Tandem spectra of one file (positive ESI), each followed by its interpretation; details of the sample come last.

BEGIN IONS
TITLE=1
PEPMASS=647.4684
144.0760 5
177.1107 8 C8H17O4+
647.4682 100 C33H68NaO10+ (precursor)
END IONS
Ion C33H68NaO10+, likely [M+Na]+ of C33H68O10; structure open. This scan alone may not settle the call. Estimated probability 0.72. RT 10.0 min.
Possible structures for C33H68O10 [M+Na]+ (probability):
  CCCCCCCCCCCCCCCOCCOCCOCCOCCOCCOCCOCCOCCOCCO (17%)
  CCCCCCCCCCCCOCC(C)OCC(C)OCC(C)OCCOCCOCCOCCOCCOCCO (7%)
  CCCCCCCCCCCCCOCCOCCOCCOCCOCCOCCOCCOCCOCCOCC (6%)
  other (70%)

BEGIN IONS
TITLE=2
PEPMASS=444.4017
109.1006 3
311.2907 100 C20H39O2+
312.2943 22
313.2961 5
444.4000 13 C26H54NO4+ (precursor)
END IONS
Ion formula probably C26H54NO4+. Estimated probability 0.68. RT 9.4 min.
Possible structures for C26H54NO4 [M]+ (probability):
  CCCCCCCCCCCCCCCCCC(=O)OCC[N+](C)(C)CCOCCO (in silico) (11%)
  other (89%)

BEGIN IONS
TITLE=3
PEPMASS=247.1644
107.0608 11 C6H7N2+
108.0597 2
124.0869 100 C6H10N3+
125.0896 6
148.0865 38 C8H10N3+ loss of C4H9N3
149.0887 5
165.1118 11 C8H13N4+ loss of C4H6N2
189.1124 9 C10H13N4+ loss of C2H6N2
190.1134 2
206.1391 2
END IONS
Ion formula probably C12H19N6+. Estimated probability 0.74. RT 14.2 min.

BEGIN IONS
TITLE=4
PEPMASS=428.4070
311.2948 3
339.3225 100 C22H43O2+ loss of C4H11NO
340.3245 20
341.3261 5
369.3350 11 C23H45O3+ loss of C3H9N
428.4066 23 C26H54NO3+ (precursor)
END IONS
Ion C26H54NO3+, likely [M]+ of C26H54NO3; structure open. Estimated probability 0.80. RT 9.9 min.
Possible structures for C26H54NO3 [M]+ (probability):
  CCCCCCCCCCCCCCCCCCCC(=O)OCC[N+](C)(C)CCO (in silico) (17%)
  other (83%)

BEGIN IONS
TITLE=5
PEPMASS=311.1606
105.0718 3
135.0424 51 C8H7O2+ methylenedioxybenzyl or methoxybenzoyl
136.0475 4
146.0725 8
147.0401 4
161.0943 100 C11H13O+ from *C(=O)c1ccc(C(C)(C)C)cc1
162.0959 17
177.0533 9 C10H9O3+ from *C(=O)CC(=O)c1ccc(OC)cc1
203.1055 7 C13H15O2+ from *C(=O)CC(=O)c1ccc(C(C)(C)C)cc1
311.1610 14 C20H23O3+ (precursor)
END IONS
Likely Avobenzone, COc1ccc(C(=O)CC(=O)c2ccc(C(C)(C)C)cc2)cc1 (C20H22O3, [M+H]+). Class: Linear 1,3-diarylpropanoids. Estimated probability 0.86. RT 9.5 min.
Possible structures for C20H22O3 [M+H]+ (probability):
  Avobenzone, COc1ccc(C(=O)CC(=O)c2ccc(C(C)(C)C)cc2)cc1 (86%)
  other (14%)

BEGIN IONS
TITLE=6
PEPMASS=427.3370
339.3222 13 C22H43O2+ loss of CH5NaO3
340.3232 4
427.3373 100 C23H48NaO5+ (precursor)
END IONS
[M+Na]+ of C23H48O5; a weak lead is 2-[2-[2-(2-pentadecoxyethoxy)ethoxy]ethoxy]ethanol, CCCCCCCCCCCCCCCOCCOCCOCCOCCO or something close to it. Class: Organooxygen compounds. This ion alone may not settle the call. Estimated probability 0.63. RT 10.1 min.

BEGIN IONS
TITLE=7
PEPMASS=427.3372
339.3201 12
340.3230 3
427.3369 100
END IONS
Ion formula C23H48NaO5+; adduct and structure open. This ion alone may not settle the call. RT 10.1 min.

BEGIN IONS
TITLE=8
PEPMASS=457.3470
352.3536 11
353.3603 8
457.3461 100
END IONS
Ion formula C24H50NaO6+; adduct and structure open. This ion alone may not settle the call. RT 9.5 min.

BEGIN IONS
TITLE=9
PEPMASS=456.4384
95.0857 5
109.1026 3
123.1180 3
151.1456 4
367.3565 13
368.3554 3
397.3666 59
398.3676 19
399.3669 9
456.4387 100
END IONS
Neutral losses: C3H9N to 397.3666. Fragments with one fitting formula: 109.1026 C8H13+. RT 10.9 min.

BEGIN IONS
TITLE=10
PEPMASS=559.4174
133.0845 1
177.1124 1
333.1872 1 C14H30NaO7+
559.4185 100 C29H60NaO8+ (precursor)
END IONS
Ion formula probably C29H60NaO8+. This ion alone may not settle the call. Estimated probability 0.73. RT 10.1 min.

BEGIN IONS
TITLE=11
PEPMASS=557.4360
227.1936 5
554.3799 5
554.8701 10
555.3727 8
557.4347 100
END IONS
Ion formula probably C30H62NaO7+. This ion alone may not settle the call. RT 11.0 min.

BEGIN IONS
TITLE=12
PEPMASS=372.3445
88.0772 8 C4H10NO+
106.0869 100 C4H12NO2+
283.2606 7 C18H35O2+ loss of C4H11NO
310.3043 5
311.2920 79 C20H39O2+ loss of C2H7NO
312.2932 14
313.2973 4
354.3323 27 C22H44NO2+ loss of H2O
355.3358 5
370.2945 8
372.3392 10
END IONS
[M+H]+ of C22H45NO3; probably N,N-bis(2-hydroxyethyl)octadecanamide, CCCCCCCCCCCCCCCCCC(=O)N(CCO)CCO or a near isomer. Class: Fatty Acyls. Estimated probability 0.71. RT 9.7 min.
Possible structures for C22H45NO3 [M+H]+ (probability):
  N,N-bis(2-hydroxyethyl)octadecanamide, CCCCCCCCCCCCCCCCCC(=O)N(CCO)CCO (71%)
  other (29%)

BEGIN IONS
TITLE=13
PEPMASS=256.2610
102.0909 11 C5H12NO+
116.1066 3 C6H14NO+
186.1807 3
256.2606 100 C16H34NO+ (precursor)
END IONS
Ion formula probably C16H34NO+. Estimated probability 0.82. RT 9.5 min.
Possible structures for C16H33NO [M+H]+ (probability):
  N-(9-methyldecyl)pentanamide, CCCCC(=O)NCCCCCCCCC(C)C (33%)
  N-undecylpentanamide, CCCCCCCCCCCNC(=O)CCCC (13%)
  N-methylpentadecanamide, CCCCCCCCCCCCCCC(=O)NC (4%)
  amylamine-C11:0, CCCCCCCCCCC(=O)NCCCCC (4%)
  other (46%)

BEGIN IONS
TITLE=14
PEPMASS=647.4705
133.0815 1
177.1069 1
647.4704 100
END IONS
Ion formula probably C33H68NaO10+. This scan alone may not settle the call. RT 10.0 min.

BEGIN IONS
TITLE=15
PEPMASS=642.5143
89.0618 4
97.1024 4
111.1178 6 C8H15+
113.1316 4 C8H17+
117.0903 14 C6H13O2+
127.1497 6 C9H19+
131.0674 4
133.0858 100 C6H13O3+
134.0885 9
135.0976 3
141.1646 6 C10H21+
142.1669 2
149.1284 3
155.1784 7 C11H23+
161.1133 4
175.0909 3
177.1113 48 C8H17O4+
178.1127 3
179.1191 3
211.2396 6 C15H31+
212.2434 3
221.1345 6 C17H17+
255.2643 3
299.2912 4
309.1963 3
311.2905 6
312.2896 4
343.3181 3
415.2515 8 C18H39O10+
606.3959 5
606.8871 3
625.4862 13 C33H69O10+ loss of NH3
626.4905 3
639.4060 2
642.5096 6 C33H72NO10+ (precursor)
END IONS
Ion C33H72NO10+, likely [M+NH4]+ of C33H68O10; structure open. Class: Organooxygen compounds. This scan alone may not settle the call. Estimated probability 0.84. RT 10.0 min.
Possible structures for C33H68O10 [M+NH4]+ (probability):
  CCCCCCCCCCCCCCCOCCOCCOCCOCCOCCOCCOCCOCCOCCO (30%)
  other (70%)

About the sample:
Study organism: Homo sapiens
MS platform: maXis
Sample: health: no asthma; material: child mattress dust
Data set: Mattress Dust
